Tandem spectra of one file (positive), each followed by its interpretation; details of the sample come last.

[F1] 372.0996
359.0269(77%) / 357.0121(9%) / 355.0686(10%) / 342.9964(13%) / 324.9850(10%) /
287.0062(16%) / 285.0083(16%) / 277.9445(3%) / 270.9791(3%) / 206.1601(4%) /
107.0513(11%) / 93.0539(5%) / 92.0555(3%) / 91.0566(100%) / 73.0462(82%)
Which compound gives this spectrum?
Likely siloxane background ion. Confidence 0.95. RT = 18.0 min

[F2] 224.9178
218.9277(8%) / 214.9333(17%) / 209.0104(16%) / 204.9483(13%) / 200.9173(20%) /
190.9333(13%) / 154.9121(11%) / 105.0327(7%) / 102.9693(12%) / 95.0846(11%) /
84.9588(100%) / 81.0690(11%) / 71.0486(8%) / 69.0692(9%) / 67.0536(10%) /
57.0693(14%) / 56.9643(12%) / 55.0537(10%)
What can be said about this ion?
No confident formula. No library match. RT = 17.9 min

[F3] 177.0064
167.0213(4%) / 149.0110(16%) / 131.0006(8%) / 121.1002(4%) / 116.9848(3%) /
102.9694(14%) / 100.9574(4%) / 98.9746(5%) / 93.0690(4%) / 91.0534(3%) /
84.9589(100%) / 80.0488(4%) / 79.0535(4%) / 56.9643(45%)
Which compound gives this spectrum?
Probably not a sample metabolite as such: calcium adduct ion, CaC4H9O5+. Confidence 0.90. RT = 17.9 min

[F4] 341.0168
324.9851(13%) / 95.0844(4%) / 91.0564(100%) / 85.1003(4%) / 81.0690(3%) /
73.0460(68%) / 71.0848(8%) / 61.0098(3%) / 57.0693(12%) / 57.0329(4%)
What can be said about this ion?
Likely metal adduct ion. Confidence 0.82. RT = 18.4 min

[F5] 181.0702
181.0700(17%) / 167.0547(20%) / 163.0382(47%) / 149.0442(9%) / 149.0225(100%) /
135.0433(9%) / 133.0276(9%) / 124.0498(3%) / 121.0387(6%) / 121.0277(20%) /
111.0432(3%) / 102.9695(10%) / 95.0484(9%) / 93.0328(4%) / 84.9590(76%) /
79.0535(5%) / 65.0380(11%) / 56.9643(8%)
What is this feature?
Tentative composition C7H9N4O2+. This scan alone may not settle the call. RT = 18.2 min

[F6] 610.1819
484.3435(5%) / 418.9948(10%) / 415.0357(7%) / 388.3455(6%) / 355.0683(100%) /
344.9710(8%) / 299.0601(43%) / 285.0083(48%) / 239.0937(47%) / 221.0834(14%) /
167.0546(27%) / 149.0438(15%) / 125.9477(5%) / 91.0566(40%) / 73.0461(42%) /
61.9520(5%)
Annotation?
Likely siloxane background ion. Confidence 0.95. RT = 18.1 min

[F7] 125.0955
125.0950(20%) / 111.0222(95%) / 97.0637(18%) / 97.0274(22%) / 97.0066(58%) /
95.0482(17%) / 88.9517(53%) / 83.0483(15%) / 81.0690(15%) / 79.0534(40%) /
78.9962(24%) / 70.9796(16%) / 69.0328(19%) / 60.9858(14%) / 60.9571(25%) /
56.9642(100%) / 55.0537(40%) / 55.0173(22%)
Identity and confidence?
Tentative composition C8H13O+. Much of the strong signal is not assigned to this ion. RT = 18.3 min

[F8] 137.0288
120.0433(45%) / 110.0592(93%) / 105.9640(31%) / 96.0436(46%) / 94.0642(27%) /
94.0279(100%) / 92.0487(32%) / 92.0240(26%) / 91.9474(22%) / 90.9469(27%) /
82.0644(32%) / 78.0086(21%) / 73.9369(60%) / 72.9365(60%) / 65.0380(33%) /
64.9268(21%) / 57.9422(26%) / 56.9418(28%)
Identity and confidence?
Low-mass fragments fit 92.0487 C6H6N+, 65.0380 C5H5+. No confident formula. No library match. RT = 17.9 min

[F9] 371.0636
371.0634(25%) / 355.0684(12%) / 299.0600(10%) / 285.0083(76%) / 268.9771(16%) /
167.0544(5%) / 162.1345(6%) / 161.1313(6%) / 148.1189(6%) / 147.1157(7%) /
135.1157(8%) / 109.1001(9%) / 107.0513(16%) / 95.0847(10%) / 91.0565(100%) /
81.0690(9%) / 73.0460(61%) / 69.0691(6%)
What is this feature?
Likely siloxane background ion. Confidence 0.95. RT = 18.1 min

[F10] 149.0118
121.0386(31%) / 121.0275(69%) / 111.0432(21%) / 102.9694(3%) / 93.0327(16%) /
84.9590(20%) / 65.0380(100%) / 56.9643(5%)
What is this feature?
No confident formula. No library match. RT = 18.5 min

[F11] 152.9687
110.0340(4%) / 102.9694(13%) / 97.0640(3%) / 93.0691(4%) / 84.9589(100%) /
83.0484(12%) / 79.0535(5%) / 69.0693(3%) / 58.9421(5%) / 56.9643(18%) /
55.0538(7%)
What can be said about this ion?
No confident formula. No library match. RT = 18.4 min

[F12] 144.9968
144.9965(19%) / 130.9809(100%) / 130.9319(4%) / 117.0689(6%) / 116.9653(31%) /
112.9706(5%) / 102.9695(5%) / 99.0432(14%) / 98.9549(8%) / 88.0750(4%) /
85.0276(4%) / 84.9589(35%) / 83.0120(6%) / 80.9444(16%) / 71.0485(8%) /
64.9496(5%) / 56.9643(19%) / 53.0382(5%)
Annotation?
Likely inorganic or metal-containing ion. Confidence 0.80. RT = 17.9 min

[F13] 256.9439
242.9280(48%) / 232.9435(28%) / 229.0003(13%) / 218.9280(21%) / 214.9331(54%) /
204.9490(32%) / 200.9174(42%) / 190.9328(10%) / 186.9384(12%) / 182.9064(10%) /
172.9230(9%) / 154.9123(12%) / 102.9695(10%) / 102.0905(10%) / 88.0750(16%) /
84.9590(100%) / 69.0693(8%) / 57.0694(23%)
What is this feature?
Likely inorganic or metal-containing ion. Confidence 0.80. RT = 17.9 min

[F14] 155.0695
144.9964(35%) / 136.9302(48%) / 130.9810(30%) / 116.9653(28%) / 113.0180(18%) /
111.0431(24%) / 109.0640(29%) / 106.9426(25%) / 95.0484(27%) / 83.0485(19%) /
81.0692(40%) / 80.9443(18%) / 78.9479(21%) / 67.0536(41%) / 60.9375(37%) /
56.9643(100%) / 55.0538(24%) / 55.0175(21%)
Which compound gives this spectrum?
Composition C8H11O3+; not identified further. Much of the strong signal is not assigned to this ion. RT = 18.5 min

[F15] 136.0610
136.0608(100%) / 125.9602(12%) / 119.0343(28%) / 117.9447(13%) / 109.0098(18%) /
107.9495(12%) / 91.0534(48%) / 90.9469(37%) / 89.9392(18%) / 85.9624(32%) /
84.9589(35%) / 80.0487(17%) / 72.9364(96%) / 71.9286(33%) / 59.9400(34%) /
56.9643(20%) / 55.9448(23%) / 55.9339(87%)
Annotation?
Composition C5H6N5+; not identified further. Much of the strong signal is not assigned to this ion. RT = 18.6 min

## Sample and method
MS platform: Orbitrap Fusion Lumos
Run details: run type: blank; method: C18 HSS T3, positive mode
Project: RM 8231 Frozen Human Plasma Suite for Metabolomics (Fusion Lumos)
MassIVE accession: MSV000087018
